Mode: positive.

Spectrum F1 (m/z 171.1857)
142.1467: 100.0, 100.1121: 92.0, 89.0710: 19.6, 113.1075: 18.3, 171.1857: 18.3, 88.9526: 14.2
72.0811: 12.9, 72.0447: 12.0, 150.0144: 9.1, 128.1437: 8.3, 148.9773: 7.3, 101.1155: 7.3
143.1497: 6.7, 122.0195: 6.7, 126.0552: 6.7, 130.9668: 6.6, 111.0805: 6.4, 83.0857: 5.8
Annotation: C10H23N2+; most likely C10H22N2 as [M+H]+. No structure assigned. Retention time: 4.1 min.
Peaks: 171.1857: precursor; 128.1437: C8H18N+ (loss of C2H5N); 113.1075: C6H13N2+ (loss of C4H10); 100.1121: C6H14N+ (loss of C4H9N); 83.0857: C6H11+ (loss of C4H12N2); 72.0811: C4H10N+ (loss of C6H13N)

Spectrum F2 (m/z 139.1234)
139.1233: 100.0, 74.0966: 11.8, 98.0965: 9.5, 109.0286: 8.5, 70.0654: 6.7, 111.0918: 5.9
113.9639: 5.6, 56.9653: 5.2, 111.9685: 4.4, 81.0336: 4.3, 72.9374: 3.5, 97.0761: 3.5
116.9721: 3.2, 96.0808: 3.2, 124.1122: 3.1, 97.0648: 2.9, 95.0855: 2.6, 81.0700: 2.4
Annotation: Best ion formula, uncertain: C8H15N2+. The call may need more than this one scan. Retention time: 4.1 min.
Peaks: 139.1233: precursor; 111.0918: C6H11N2+ (loss of C2H4); 98.0965: C6H12N+ (loss of C2H3N); 97.0761: C5H9N2+ (loss of C3H6); 96.0808: C6H10N+ (loss of C2H5N); 95.0855: C7H11+ (loss of CH4N2); 81.0700: C6H9+ (loss of C2H6N2); 74.0966: C4H12N+ (loss of C4H3N); 70.0654: C4H8N+ (loss of C4H7N)

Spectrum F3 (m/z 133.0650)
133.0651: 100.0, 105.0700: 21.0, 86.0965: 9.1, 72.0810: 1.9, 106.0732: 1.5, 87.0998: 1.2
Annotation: Precursor loses CO to 105.0700. Low-mass fragments fit 105.0700 C8H9+, 86.0965 C5H12N+, 72.0810 C4H10N+. Retention time: 4.1 min.

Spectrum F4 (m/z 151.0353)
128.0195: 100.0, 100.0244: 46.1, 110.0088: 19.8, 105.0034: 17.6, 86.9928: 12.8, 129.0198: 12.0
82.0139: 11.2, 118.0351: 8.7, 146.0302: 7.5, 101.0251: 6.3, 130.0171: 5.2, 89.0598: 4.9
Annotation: Reads as magnesium adduct ion (MgC5H7N2O2+). Retention time: 4.2 min.

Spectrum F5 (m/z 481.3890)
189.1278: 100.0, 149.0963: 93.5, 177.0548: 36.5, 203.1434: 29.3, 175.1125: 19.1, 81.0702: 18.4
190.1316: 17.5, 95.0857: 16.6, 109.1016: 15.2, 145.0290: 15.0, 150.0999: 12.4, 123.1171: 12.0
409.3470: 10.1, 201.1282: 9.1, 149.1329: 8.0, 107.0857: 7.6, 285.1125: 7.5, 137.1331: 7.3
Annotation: Low-mass fragments fit 149.1329 C11H17+, 149.0963 C10H13O+, 137.1331 C10H17+, 123.1171 C9H15+, 109.1016 C8H13+, 107.0857 C8H11+, 95.0857 C7H11+, 81.0702 C6H9+. Retention time: 4.4 min.

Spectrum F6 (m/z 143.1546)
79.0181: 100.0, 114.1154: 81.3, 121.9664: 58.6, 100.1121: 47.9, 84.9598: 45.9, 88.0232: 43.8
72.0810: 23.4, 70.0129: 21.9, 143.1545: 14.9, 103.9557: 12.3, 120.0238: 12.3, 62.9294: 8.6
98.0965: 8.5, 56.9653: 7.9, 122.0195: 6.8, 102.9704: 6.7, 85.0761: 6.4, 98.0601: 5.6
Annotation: C8H19N2+; most likely C8H18N2 as [M+H]+. No structure assigned. Much of the strong signal is not assigned to this ion. Retention time: 4.4 min.

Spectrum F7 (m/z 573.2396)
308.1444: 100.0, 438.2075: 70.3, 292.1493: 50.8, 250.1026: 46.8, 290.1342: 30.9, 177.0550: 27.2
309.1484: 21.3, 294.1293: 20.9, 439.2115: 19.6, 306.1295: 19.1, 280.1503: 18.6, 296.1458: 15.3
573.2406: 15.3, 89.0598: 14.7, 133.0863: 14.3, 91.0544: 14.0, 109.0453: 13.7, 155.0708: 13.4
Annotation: Best ion formula, uncertain: C33H34FN2O6+. Retention time: 4.5 min.
Peaks: 573.2406: precursor; 306.1295: C20H17FNO+; 296.1458: C19H19FNO+; 294.1293: C19H17FNO+; 292.1493: C20H19FN+; 290.1342: C20H17FN+; 280.1503: C19H19FN+; 250.1026: C17H13FN+; 177.0550: C10H9O3+; 109.0453: C7H6F+; 91.0544: C7H7+

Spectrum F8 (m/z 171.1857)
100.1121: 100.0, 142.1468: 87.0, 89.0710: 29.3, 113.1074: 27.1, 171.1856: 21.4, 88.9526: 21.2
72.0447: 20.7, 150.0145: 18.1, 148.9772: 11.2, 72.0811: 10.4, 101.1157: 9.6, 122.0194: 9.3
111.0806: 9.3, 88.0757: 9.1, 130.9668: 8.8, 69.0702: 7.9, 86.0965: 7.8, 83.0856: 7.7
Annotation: C10H23N2+; most likely C10H22N2 as [M+H]+. No structure assigned. Retention time: 4.5 min.
Peaks: 171.1856: precursor; 113.1074: C6H13N2+ (loss of C4H10); 100.1121: C6H14N+ (loss of C4H9N); 86.0965: C5H12N+ (loss of C5H11N); 83.0856: C6H11+ (loss of C4H12N2); 72.0811: C4H10N+ (loss of C6H13N); 69.0702: C5H9+

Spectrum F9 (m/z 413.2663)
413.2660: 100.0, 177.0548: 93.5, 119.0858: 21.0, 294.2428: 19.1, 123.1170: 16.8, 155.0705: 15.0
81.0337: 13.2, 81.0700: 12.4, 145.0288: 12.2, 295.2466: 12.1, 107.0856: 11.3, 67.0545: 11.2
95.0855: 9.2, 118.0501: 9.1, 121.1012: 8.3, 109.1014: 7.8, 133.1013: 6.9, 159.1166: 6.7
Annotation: Best ion formula, uncertain: C24H38NaO4+. Retention time: 4.5 min.
Possible structures for C24H38O4 [M+Na]+ (probability): 3a,7k-chenodeoxy-cholic-acid, CC(CCC(=O)O)C1CCC2C3C(=O)CC4CC(O)CCC4(C)C3CCC12C 0.10; tetradecyl (E)-3-(4-hydroxy-3-methoxyphenyl)prop-2-enoate, CCCCCCCCCCCCCCOC(=O)C=Cc1ccc(O)c(OC)c1 0.05; other 0.85
Peaks: 413.2660: precursor; 177.0548: C10H9O3+; 159.1166: C12H15+; 155.0705: C8H11O3+; 145.0288: C9H5O2+; 133.1013: C10H13+; 123.1170: C9H15+; 121.1012: C9H13+; 119.0858: C9H11+; 109.1014: C8H13+; 107.0856: C8H11+; 95.0855: C7H11+; 81.0700: C6H9+; 81.0337: C5H5O+; 67.0545: C5H7+

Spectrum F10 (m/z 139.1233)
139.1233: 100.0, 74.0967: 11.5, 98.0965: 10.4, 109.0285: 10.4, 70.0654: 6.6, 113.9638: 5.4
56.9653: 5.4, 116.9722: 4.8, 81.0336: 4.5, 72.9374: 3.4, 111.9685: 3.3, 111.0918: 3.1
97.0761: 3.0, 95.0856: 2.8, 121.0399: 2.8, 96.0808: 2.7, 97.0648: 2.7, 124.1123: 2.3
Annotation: Best ion formula, uncertain: C8H15N2+. The call may need more than this one scan. Retention time: 4.5 min.

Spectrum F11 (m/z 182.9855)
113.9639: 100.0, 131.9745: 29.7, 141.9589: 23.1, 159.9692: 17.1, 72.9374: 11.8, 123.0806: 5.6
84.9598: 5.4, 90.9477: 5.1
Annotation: Likely inorganic or metal-containing ion. Retention time: 4.5 min.

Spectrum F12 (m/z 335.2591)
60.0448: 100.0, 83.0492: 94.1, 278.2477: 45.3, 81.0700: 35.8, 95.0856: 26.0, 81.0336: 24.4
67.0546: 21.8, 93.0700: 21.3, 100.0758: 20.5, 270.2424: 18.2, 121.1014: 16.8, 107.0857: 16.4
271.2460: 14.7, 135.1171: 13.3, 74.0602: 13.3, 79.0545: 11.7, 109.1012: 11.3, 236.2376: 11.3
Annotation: Best ion formula, uncertain: C21H35O3+. Another ion of the same compound would help confirm this. Retention time: 4.5 min.
Peaks: 135.1171: C10H15+; 121.1014: C9H13+; 109.1012: C8H13+; 107.0857: C8H11+; 95.0856: C7H11+; 93.0700: C7H9+; 83.0492: C5H7O+; 81.0700: C6H9+; 81.0336: C5H5O+; 79.0545: C6H7+; 67.0546: C5H7+

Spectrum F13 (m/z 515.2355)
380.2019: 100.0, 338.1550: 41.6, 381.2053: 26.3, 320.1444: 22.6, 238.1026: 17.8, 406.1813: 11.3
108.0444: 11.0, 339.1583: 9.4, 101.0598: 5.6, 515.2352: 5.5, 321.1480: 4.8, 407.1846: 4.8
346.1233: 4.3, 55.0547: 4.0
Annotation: C31H32FN2O4+; most likely C31H31FN2O4 as [M+H]+. No structure assigned. Retention time: 4.7 min.
Possible structures for C31H31FN2O4 [M+H]+ (probability): CC(C)c1c(C(=O)Nc2ccc(O)cc2)c(-c2ccccc2)c(-c2ccc(F)cc2)n1CCCCC(=O)O (in silico) 0.16; other 0.84
Peaks: 515.2352: precursor; 346.1233: C22H17FNO2+; 238.1026: C16H13FN+; 108.0444: C6H6NO+; 101.0598: C5H9O2+; 55.0547: C4H7+

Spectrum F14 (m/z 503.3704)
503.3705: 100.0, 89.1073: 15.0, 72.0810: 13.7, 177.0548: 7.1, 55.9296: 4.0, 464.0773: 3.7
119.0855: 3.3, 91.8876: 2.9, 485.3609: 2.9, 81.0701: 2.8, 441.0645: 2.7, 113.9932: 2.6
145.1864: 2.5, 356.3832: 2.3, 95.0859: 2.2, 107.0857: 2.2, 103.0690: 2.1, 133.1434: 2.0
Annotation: Precursor loses H2O to 485.3609. Low-mass fragments fit 119.0855 C9H11+, 107.0857 C8H11+, 95.0859 C7H11+, 89.1073 C4H13N2+, 81.0701 C6H9+, 72.0810 C4H10N+. Retention time: 4.8 min.

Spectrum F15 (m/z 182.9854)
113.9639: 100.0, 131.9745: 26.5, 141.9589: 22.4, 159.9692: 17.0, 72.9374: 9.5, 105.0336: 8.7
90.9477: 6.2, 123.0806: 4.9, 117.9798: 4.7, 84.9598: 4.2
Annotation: Likely inorganic or metal-containing ion. Retention time: 4.8 min.

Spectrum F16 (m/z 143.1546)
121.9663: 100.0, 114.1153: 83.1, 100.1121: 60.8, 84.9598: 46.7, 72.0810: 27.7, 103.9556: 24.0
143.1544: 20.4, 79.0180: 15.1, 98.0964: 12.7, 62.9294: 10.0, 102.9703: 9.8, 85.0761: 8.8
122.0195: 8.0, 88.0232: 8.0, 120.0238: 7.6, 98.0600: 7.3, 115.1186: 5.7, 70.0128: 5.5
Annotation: C8H19N2+; most likely C8H18N2 as [M+H]+. No structure assigned. Retention time: 4.9 min.

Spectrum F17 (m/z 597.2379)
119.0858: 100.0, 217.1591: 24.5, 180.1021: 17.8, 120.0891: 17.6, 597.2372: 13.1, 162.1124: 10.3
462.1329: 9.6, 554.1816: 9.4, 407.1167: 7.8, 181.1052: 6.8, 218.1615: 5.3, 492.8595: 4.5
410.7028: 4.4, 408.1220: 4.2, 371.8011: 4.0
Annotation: [M+Na]+ of C33H35FN2O6; a weak lead is ortho-Hydroxyatorvastatin, CC(C)c1c(C(=O)Nc2ccccc2O)c(-c2ccccc2)c(-c2ccc(F)cc2)n1CCC(O)CC(O)CC(=O)O or something close to it. This scan alone may not settle the call. Retention time: 4.9 min.
Possible structures for C33H35FN2O6 [M+Na]+ (probability): ortho-Hydroxyatorvastatin, CC(C)c1c(C(=O)Nc2ccccc2O)c(-c2ccccc2)c(-c2ccc(F)cc2)n1CCC(O)CC(O)CC(=O)O 0.27; CC(C)n1c(CCC(O)CC(O)CC(=O)O)c(-c2ccc(F)cc2)c(-c2ccccc2)c1C(=O)Nc1ccc(O)cc1 0.03; other 0.70
Peaks: 597.2372: precursor; 407.1167: C24H17FN2NaO2+; 180.1021: C10H14NO2+; 162.1124: C7H16NO3+; 119.0858: C9H11+

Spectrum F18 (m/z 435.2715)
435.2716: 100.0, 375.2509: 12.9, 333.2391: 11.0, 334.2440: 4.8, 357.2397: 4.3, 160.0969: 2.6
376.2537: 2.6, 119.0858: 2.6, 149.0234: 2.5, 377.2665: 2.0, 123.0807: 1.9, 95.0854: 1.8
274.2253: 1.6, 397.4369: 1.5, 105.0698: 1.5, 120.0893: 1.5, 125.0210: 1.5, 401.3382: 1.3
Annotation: Best ion formula, uncertain: C23H40NaO6+. Retention time: 4.9 min.
Peaks: 435.2716: precursor; 377.2665: C21H38NaO4+ (loss of C2H2O2); 375.2509: C21H36NaO4+ (loss of C2H4O2); 357.2397: C21H34NaO3+ (loss of C2H6O3); 149.0234: C8H5O3+; 125.0210: C4H6NaO3+; 123.0807: C8H11O+; 119.0858: C9H11+; 105.0698: C8H9+; 95.0854: C7H11+

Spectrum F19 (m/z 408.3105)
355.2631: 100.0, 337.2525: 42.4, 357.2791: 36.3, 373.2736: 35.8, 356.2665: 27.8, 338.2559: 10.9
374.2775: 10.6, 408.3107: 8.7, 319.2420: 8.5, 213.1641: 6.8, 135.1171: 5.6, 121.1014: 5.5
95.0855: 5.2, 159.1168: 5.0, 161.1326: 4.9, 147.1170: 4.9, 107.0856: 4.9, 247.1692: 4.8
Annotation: [M+NH4]+ of C24H38O4; a weak lead is 7alpha-hydroxy-3-oxo-5beta-cholan-24-oate, CC(CCC(=O)O)C1CCC2C3C(O)CC4CC(=O)CCC4(C)C3CCC12C or something close to it. Likely class: Steroids and steroid derivatives. Retention time: 5.0 min.
Possible structures for C24H38O4 [M+NH4]+ (probability): 7alpha-hydroxy-3-oxo-5beta-cholan-24-oate, CC(CCC(=O)O)C1CCC2C3C(O)CC4CC(=O)CCC4(C)C3CCC12C 0.42; 12alpha-hydroxy-3-oxo-5beta-cholan-24-oate, CC(CCC(=O)O)C1CCC2C3CCC4CC(=O)CCC4(C)C3CC(O)C12C 0.24; 3beta-Hydroxy-11-oxo-5beta-cholan-24-oic Acid, CC(CCC(=O)O)C1CCC2C3CCC4CC(O)CCC4(C)C3C(=O)CC12C 0.06; CC(CCC(=O)O)C1CCC2C3CC(=O)C4CC(O)CCC4(C)C3CCC12C 0.05; other 0.23
Peaks: 408.3107: precursor; 373.2736: C24H37O3+ (loss of H2O + NH3); 355.2631: C24H35O2+ (loss of 2 H2O + NH3); 337.2525: C24H33O+ (loss of H9NO3); 319.2420: C24H31+ (loss of H11NO4); 247.1692: C16H23O2+; 213.1641: C16H21+; 161.1326: C12H17+; 159.1168: C12H15+; 147.1170: C11H15+; 135.1171: C10H15+; 121.1014: C9H13+; 107.0856: C8H11+; 95.0855: C7H11+

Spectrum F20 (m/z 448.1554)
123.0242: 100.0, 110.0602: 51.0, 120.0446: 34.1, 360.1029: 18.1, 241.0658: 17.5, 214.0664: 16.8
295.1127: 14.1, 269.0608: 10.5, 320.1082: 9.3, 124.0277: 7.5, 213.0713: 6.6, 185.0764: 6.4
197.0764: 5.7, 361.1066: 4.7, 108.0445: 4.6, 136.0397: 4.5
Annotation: Best ion formula, uncertain: C26H23FNO5+. Retention time: 5.0 min.
Peaks: 213.0713: C14H10FO+; 197.0764: C14H10F+; 185.0764: C13H10F+; 123.0242: C7H4FO+; 120.0446: C7H6NO+; 110.0602: C6H8NO+; 108.0445: C6H6NO+

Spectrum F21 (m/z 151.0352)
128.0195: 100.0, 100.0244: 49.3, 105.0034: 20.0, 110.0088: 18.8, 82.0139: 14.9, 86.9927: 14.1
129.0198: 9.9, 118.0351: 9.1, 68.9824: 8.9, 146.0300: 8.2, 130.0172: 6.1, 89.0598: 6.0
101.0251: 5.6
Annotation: Reads as magnesium adduct ion (MgC5H7N2O2+). Retention time: 5.0 min.

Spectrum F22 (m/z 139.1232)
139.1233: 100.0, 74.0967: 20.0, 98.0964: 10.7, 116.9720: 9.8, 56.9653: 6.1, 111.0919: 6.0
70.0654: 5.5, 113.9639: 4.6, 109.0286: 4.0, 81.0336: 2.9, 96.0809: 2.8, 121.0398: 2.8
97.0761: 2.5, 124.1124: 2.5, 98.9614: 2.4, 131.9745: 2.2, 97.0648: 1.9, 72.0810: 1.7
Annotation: Best ion formula, uncertain: C8H15N2+. This scan alone may not settle the call. Retention time: 5.1 min.
Peaks: 139.1233: precursor; 111.0919: C6H11N2+ (loss of C2H4); 98.0964: C6H12N+ (loss of C2H3N); 97.0761: C5H9N2+ (loss of C3H6); 96.0809: C6H10N+ (loss of C2H5N); 74.0967: C4H12N+ (loss of C4H3N); 72.0810: C4H10N+ (loss of C4H5N); 70.0654: C4H8N+ (loss of C4H7N)

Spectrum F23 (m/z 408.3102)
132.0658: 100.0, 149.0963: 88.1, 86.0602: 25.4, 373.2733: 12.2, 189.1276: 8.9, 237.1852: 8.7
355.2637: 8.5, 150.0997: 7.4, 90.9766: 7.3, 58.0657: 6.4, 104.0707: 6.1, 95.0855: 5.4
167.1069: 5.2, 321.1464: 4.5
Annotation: Best ion formula, uncertain: C24H42NO4+. Retention time: 5.1 min.
Peaks: 373.2733: C24H37O3+ (loss of H2O + NH3); 355.2637: C24H35O2+ (loss of 2 H2O + NH3); 237.1852: C15H25O2+; 189.1276: C13H17O+; 167.1069: C10H15O2+; 149.0963: C10H13O+; 132.0658: C5H10NO3+; 104.0707: C4H10NO2+; 95.0855: C7H11+; 86.0602: C4H8NO+; 58.0657: C3H8N+

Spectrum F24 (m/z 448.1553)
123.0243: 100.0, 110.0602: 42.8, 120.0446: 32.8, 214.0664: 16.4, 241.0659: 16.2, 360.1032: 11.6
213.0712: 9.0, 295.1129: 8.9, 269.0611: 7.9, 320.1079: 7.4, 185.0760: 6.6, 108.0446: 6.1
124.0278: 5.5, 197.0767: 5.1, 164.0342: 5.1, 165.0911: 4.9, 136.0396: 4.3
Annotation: Best ion formula, uncertain: C26H23FNO5+. Retention time: 5.2 min.
Peaks: 269.0611: C16H10FO3+; 214.0664: C13H9FNO+; 213.0712: C14H10FO+; 197.0767: C14H10F+; 185.0760: C13H10F+; 165.0911: C10H13O2+; 164.0342: C8H6NO3+; 136.0396: C7H6NO2+; 123.0243: C7H4FO+; 120.0446: C7H6NO+; 110.0602: C6H8NO+; 108.0446: C6H6NO+

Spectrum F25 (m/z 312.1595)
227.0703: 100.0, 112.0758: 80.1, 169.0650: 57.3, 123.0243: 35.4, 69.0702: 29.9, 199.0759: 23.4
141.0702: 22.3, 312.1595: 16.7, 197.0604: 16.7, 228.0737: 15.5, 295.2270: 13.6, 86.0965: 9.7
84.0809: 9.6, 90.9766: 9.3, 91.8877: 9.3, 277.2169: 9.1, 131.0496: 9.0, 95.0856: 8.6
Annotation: Tentatively Piperettine, O=C(C=CC=CC=Cc1ccc2c(c1)OCO2)N1CCCCC1 (C19H21NO3, [M+H]+). Likely class: Benzodioxoles. Retention time: 5.2 min.
Possible structures for C19H21NO3 [M+H]+ (probability): Piperettine, O=C(C=CC=CC=Cc1ccc2c(c1)OCO2)N1CCCCC1 0.54; other 0.46
Peaks: 312.1595: precursor; 227.0703: C14H11O3+ (loss of C5H11N); 199.0759: C13H11O2+; 197.0604: C13H9O2+; 169.0650: C12H9O+; 141.0702: C11H9+; 131.0496: C9H7O+; 112.0758: C6H10NO+; 95.0856: C7H11+; 86.0965: C5H12N+; 84.0809: C5H10N+; 69.0702: C5H9+

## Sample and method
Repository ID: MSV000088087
